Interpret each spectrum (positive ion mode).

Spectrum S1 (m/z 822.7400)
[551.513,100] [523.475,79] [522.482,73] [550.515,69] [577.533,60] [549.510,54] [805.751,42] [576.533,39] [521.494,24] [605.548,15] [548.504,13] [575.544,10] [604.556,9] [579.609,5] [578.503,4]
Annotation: Best ion formula, uncertain: C51H100NO6+. This scan alone may not settle the call. Estimated probability 0.56. Retention 3962 s.
Assigned peaks: 521.494: C34H65O3+; 522.482: C33H64NO3+; 523.475: C33H63O4+; 548.504: C35H66NO3+; 550.515: C35H68NO3+; 575.544: C38H71O3+; 576.533: C37H70NO3+; 579.609: C39H79O2+; 605.548: C39H73O4+

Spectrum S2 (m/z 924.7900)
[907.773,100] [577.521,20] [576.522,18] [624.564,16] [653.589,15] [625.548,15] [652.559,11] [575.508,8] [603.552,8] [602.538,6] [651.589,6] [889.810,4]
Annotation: C59H106NO6+; most likely C59H102O6 as [M+NH4]+. No structure assigned. Class: Glycerolipids. Estimated probability 0.74. Retention 3963 s.
Assigned peaks: 576.522: C33H70NO6+; 577.521: C37H69O4+; 602.538: C35H72NO6+; 624.564: C42H74NO2+; 625.548: C42H73O3+; 651.589: C41H79O5+; 652.559: C43H74NO3+; 653.589: C44H77O3+; 907.773: C59H103O6+ (loss of NH3)

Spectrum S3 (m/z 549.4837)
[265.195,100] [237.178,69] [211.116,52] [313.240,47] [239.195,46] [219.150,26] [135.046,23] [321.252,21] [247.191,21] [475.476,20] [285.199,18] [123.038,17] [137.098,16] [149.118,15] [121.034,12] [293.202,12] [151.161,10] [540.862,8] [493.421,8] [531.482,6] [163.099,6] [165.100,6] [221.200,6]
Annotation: Composition C35H65O4+; not identified further. This scan alone may not settle the call. Retention 3970 s.

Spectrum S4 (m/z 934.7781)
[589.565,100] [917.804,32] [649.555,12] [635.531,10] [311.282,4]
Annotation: C60H104NO6+; most likely C60H100O6 as [M+NH4]+. No structure assigned. Class: Glycerolipids. This scan alone may not settle the call. Estimated probability 0.93. Retention 3971 s.
Assigned peaks: 589.565: C43H73+; 635.531: C43H71O3+; 649.555: C44H73O3+

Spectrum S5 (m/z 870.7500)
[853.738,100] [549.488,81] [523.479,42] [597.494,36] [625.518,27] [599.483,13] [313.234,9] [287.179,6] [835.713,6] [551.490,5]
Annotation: Best ion formula, uncertain: C55H100NO6+. Estimated probability 0.81. Retention 3975 s.
Assigned peaks: 287.179: C22H23+; 313.234: C18H33O4+; 523.479: C37H63O+; 549.488: C35H65O4+; 625.518: C41H69O4+; 835.713: C55H95O5+ (loss of H2O + NH3)

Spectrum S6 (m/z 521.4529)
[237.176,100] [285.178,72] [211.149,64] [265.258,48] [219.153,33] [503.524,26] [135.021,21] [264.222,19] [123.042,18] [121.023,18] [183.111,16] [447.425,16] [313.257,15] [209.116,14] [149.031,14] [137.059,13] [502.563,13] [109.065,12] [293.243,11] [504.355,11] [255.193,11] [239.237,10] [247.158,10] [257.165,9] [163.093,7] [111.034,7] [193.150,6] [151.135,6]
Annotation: Composition C33H61O4+; not identified further. This scan alone may not settle the call. Retention 3978 s.

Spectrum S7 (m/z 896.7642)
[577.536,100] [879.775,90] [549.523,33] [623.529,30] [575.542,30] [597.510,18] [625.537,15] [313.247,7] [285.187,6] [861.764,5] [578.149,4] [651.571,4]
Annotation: Best ion formula, uncertain: C57H102NO6+. Retention 3981 s.
Assigned peaks: 285.187: C19H25O2+; 549.523: C36H69O3+; 575.542: C38H71O3+; 577.536: C41H69O+; 597.510: C36H69O6+; 623.529: C38H71O6+; 625.537: C38H73O6+; 651.571: C44H75O3+

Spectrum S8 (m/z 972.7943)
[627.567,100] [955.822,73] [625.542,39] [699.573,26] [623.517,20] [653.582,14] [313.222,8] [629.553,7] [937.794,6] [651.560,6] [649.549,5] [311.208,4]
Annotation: Best ion formula, uncertain: C63H106NO6+. Retention 3983 s.
Assigned peaks: 625.542: C38H73O6+; 627.567: C42H75O3+; 629.553: C41H73O4+; 649.549: C44H73O3+; 651.560: C40H75O6+; 653.582: C44H77O3+; 699.573: C48H75O3+

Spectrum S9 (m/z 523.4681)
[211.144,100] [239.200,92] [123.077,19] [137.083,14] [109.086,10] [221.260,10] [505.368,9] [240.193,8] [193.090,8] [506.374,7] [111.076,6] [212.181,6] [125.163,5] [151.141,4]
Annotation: Best ion formula, uncertain: C33H63O4+. This scan alone may not settle the call. Retention 3987 s.

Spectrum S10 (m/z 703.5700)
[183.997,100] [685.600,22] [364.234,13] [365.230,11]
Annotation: Tentative formulas, best first: C39H80N2O6P+, score 0.10. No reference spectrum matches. Retention 3988 s.

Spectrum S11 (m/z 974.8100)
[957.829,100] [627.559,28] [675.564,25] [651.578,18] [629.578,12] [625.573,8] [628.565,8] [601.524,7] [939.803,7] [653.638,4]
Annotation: Best ion formula, uncertain: C63H108NO6+. Some main peaks are unassigned, so the spectrum may be mixed. Retention 3990 s.

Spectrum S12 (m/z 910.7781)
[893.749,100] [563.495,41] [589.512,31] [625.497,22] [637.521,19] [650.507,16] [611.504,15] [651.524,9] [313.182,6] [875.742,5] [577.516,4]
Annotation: Best ion formula, uncertain: C58H104NO6+. Estimated probability 0.81. Retention 4000 s.
Assigned peaks: 563.495: C36H67O4+; 577.516: C37H69O4+; 589.512: C38H69O4+; 611.504: C40H67O4+; 637.521: C42H69O4+; 875.742: C58H99O5+ (loss of H2O + NH3); 893.749: C58H101O6+ (loss of NH3)

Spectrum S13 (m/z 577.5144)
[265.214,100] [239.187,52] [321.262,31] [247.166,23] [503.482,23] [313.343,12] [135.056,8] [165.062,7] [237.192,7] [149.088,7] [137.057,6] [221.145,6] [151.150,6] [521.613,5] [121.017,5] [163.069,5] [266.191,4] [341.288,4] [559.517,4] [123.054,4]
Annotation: Best ion formula, uncertain: C37H69O4+. This scan alone may not settle the call. Estimated probability 0.68. Retention 4001 s.
Assigned peaks: 247.166: C16H23O2+; 265.214: C17H29O2+; 313.343: C21H45O+; 503.482: C34H63O2+ (loss of C3H6O2)

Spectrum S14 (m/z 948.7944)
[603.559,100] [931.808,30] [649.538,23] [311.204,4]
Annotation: Best ion formula, uncertain: C61H106NO6+. Retention 4006 s.
Assigned peaks: 603.559: C36H75O6+; 649.538: C40H73O6+

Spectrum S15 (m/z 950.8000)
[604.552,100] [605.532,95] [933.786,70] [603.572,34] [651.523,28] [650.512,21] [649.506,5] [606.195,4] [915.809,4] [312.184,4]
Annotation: Best ion formula, uncertain: C61H108NO6+. This scan alone may not settle the call. Estimated probability 0.75. Retention 4007 s.
Assigned peaks: 603.572: C40H75O3+; 604.552: C35H74NO6+; 605.532: C42H69O2+; 650.512: C42H68NO4+; 933.786: C61H105O6+ (loss of NH3)

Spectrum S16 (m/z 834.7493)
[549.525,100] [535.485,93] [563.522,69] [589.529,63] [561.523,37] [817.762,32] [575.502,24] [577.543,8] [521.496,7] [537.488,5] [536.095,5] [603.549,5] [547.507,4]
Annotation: Best ion formula, uncertain: C52H100NO6+. Class: Glycerolipids. Estimated probability 0.80. Retention 4008 s.
Assigned peaks: 521.496: C34H65O3+; 547.507: C36H67O3+; 549.525: C36H69O3+; 561.523: C37H69O3+; 575.502: C37H67O4+; 603.549: C36H75O6+

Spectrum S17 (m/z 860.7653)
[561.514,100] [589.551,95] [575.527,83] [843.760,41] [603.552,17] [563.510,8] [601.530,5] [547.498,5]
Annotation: Best ion formula, uncertain: C54H102NO6+. Class: Glycerolipids. This scan alone may not settle the call. Estimated probability 0.88. Retention 4009 s.
Assigned peaks: 575.527: C34H71O6+; 589.551: C39H73O3+; 603.552: C36H75O6+

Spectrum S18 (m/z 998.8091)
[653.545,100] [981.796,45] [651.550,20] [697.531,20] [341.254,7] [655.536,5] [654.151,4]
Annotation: C65H108NO6+; most likely C65H104O6 as [M+NH4]+. No structure assigned. Class: Glycerolipids. Estimated probability 0.89. Retention 4010 s.
Assigned peaks: 653.545: C43H73O4+; 655.536: C46H71O2+; 697.531: C44H73O6+; 981.796: C65H105O6+ (loss of NH3)

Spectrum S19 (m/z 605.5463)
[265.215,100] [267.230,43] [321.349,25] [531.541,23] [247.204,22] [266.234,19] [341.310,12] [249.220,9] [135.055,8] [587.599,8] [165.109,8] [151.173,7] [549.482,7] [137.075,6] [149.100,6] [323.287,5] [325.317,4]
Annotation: Best ion formula, uncertain: C39H73O4+. Estimated probability 0.57. Retention 4012 s.
Assigned peaks: 247.204: C17H27O+; 249.220: C17H29O+; 265.215: C17H29O2+; 267.230: C17H31O2+; 321.349: C23H45+; 549.482: C35H65O4+ (loss of C4H8)

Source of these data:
Organism or sample type: Homo sapiens
Acquired on: LTQ Orbitrap Velos
Study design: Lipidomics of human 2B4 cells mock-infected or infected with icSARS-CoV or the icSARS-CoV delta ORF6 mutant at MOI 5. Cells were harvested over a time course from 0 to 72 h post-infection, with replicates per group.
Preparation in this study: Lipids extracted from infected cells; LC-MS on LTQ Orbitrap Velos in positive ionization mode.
This injection: treatment: mock infection; time: 12 h post-infection; method: lipidomics, positive ionization, LTQ Orbitrap Velos; material: cells; dose: MOI 5; strain: 2B4
Study: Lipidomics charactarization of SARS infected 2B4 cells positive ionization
Tags: proteomics
